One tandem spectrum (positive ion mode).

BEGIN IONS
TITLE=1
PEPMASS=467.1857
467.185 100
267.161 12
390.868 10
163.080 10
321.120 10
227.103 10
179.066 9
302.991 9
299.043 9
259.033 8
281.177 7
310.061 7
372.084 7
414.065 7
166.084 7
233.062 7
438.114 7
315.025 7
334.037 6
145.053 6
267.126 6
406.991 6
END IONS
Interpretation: Best ion formula, uncertain: C21H32NaO10+. This ion alone may not settle the call. Retention time: 2.2 min.

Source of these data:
Sample origin: Homo sapiens
MS platform: maXis
Clinical group: healthy
Material: skin
Title: DrugMetabolism
Repository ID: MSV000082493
